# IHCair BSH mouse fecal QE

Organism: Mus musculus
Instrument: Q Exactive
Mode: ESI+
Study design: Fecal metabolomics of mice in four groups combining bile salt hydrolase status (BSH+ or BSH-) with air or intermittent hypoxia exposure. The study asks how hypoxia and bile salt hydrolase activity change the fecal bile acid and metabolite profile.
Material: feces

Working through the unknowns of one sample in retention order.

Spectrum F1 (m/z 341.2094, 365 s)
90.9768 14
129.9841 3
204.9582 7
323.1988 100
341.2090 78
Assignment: Best ion formula, uncertain: C20H30NaO3+. Class: Prenol lipids. Estimated probability 0.77.
Peak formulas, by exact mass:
341.2090 C20H30NaO3+ (precursor)
323.1988 C20H28NaO2+ (H2O lost)

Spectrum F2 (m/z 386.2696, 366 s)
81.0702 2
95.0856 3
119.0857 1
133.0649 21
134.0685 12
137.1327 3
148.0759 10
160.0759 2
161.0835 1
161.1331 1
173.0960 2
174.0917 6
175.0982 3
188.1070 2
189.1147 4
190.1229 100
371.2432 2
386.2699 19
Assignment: Best ion formula, uncertain: C24H36NO3+. Estimated probability 0.74.
Peak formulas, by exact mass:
386.2699 C24H36NO3+ (precursor)
190.1229 C12H16NO+
174.0917 C11H12NO+
148.0759 C9H10NO+
133.0649 C9H9O+

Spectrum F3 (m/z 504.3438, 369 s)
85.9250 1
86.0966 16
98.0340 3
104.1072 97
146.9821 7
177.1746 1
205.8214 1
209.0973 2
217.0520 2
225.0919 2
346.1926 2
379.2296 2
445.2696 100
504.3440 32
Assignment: Tentatively the lipid LPC O-16:0 (C24H52NO6P, [M+Na]+). Estimated probability 0.64.
Peak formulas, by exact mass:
504.3440 C24H52NNaO6P+ (precursor)
445.2696 C21H43NaO6P+ (C3H9N lost)
146.9821 C2H5NaO4P+
104.1072 C5H14NO+
86.0966 C5H12N+

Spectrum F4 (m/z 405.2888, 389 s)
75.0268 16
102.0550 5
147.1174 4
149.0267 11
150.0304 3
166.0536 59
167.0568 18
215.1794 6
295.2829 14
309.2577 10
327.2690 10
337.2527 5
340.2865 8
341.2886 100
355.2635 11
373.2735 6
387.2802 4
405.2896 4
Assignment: Best ion formula, uncertain: C21H42NO4S+. The selected precursor is its M+1 isotope peak.

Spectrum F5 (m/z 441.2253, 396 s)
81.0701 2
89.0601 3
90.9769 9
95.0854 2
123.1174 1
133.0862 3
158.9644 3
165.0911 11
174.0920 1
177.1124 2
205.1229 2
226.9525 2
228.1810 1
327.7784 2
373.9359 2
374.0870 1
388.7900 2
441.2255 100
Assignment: C24H34NaO6+; most likely C24H34O6 as [M+Na]+. No structure assigned. Another ion of the same compound would help confirm this. Estimated probability 0.78.
Peak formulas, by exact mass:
441.2255 C24H34NaO6+ (precursor)
205.1229 C13H17O2+
165.0911 C10H13O2+
123.1174 C9H15+
95.0854 C7H11+
81.0701 C6H9+

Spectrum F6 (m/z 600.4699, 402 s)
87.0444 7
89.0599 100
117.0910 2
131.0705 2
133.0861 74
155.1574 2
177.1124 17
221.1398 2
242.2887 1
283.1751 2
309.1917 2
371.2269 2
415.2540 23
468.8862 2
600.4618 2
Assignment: Likely Polidocanol, CCCCCCCCCCCCOCCOCCOCCOCCOCCOCCOCCOCCOCCO or a close isomer (C30H62O10, [M+NH4]+). Estimated probability 0.86.
Possible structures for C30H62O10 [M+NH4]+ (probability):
Polidocanol, CCCCCCCCCCCCOCCOCCOCCOCCOCCOCCOCCOCCOCCO: 0.86
not listed: 0.14
Peak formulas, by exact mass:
415.2540 C18H39O10+
177.1124 C8H17O4+
133.0861 C6H13O3+
89.0599 C4H9O2+
87.0444 C4H7O2+

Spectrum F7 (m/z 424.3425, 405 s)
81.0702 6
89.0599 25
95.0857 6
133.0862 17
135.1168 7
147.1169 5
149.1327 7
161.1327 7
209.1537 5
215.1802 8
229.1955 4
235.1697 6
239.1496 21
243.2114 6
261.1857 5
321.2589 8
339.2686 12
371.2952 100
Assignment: Likely COC(=O)CCC(C)C1CCC2C3C(O)CC4CC(O)CCC4(C)C3CCC12C or a close isomer (C25H42O4, [M+NH4]+). Estimated probability 0.72.
Possible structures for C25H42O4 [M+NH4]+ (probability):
Methyl Deoxycholate, COC(=O)CCC(C)C1CCC2C3CCC4CC(O)CCC4(C)C3CC(O)C12C: 0.11
COC(=O)CCC(C)C1CCC2C3C(O)CC4CC(O)CCC4(C)C3CCC12C: 0.07
Homochenodeoxycholic acid, CC(CCCC(=O)O)C1CCC2C3C(O)CC4CC(O)CCC4(C)C3CCC12C: 0.05
not listed: 0.77
Peak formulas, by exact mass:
371.2952 C25H39O2+ (2 H2O + NH3 lost)
339.2686 C24H35O+ (CH11NO3 lost)
321.2589 C24H33+
235.1697 C15H23O2+
229.1955 C17H25+
215.1802 C16H23+
209.1537 C13H21O2+
161.1327 C12H17+
149.1327 C11H17+
147.1169 C11H15+
135.1168 C10H15+
95.0857 C7H11+
81.0702 C6H9+

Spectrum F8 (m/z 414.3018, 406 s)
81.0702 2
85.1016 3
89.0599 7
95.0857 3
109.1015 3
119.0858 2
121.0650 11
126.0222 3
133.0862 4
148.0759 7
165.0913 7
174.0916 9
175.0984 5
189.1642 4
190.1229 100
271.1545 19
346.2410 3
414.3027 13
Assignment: By mass alone: 121.0650 C8H9O+, 89.0599 C4H9O2+. Ranked ion formulas (unconfirmed): C26H40NO3+, score 0.30.

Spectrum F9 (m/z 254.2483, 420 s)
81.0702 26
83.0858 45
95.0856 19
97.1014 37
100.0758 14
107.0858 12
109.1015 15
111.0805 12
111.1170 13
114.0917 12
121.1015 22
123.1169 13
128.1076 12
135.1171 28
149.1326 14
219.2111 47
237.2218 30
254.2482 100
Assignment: C16H32NO+; most likely C16H31NO as [M+H]+. No structure assigned. Class: Fatty Acyls. Estimated probability 0.74.
Peak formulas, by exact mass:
254.2482 C16H32NO+ (precursor)
237.2218 C16H29O+ (NH3 lost)
219.2111 C16H27+ (H2O + NH3 lost)
135.1171 C10H15+
128.1076 C7H14NO+
123.1169 C9H15+
121.1015 C9H13+
114.0917 C6H12NO+
111.1170 C8H15+
111.0805 C7H11O+
109.1015 C8H13+
107.0858 C8H11+
100.0758 C5H10NO+
97.1014 C7H13+
95.0856 C7H11+
83.0858 C6H11+
81.0702 C6H9+

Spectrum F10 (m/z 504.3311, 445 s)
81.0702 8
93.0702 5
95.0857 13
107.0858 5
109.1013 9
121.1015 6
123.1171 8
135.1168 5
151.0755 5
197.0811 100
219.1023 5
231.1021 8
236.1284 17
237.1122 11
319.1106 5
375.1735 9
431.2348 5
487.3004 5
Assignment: C29H46NO6+; most likely C29H42O6 as [M+NH4]+. No structure assigned. Estimated probability 0.87.
Peak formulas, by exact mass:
237.1122 C13H17O4+
236.1284 C13H18NO3+
231.1021 C14H15O3+
219.1023 C13H15O3+
197.0811 C10H13O4+
151.0755 C9H11O2+
135.1168 C10H15+
123.1171 C9H15+
121.1015 C9H13+
109.1013 C8H13+
107.0858 C8H11+
95.0857 C7H11+
93.0702 C7H9+
81.0702 C6H9+

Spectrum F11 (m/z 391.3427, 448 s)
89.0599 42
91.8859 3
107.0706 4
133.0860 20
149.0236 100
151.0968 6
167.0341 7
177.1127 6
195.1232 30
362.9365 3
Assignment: The ion is C22H47O5+.

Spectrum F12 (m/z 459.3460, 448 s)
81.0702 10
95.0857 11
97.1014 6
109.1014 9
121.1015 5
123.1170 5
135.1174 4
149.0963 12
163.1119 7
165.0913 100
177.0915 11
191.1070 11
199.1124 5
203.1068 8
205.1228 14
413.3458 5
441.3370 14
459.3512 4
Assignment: C29H47O4+; most likely C29H46O4 as [M+H]+. No structure assigned. Estimated probability 0.74.
Possible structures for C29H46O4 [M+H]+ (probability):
CC(=CCCC(C)CCCC(C)CCCC1(C)CCc2c(C)c(O)c(C)c(C)c2O1)C(=O)O (in silico): 0.14
Cc1c(C)c2c(c(C=O)c1O)CCC(C)(C(=O)CCC(C)CCCC(C)CCCC(C)C)O2: 0.10
not listed: 0.76
Peak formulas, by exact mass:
459.3512 C29H47O4+ (precursor)
441.3370 C29H45O3+ (H2O lost)
205.1228 C13H17O2+
203.1068 C13H15O2+
199.1124 C14H15O+
191.1070 C12H15O2+
177.0915 C11H13O2+
165.0913 C10H13O2+
163.1119 C11H15O+
149.0963 C10H13O+
135.1174 C10H15+
123.1170 C9H15+
121.1015 C9H13+
109.1014 C8H13+
97.1014 C7H13+
95.0857 C7H11+
81.0702 C6H9+
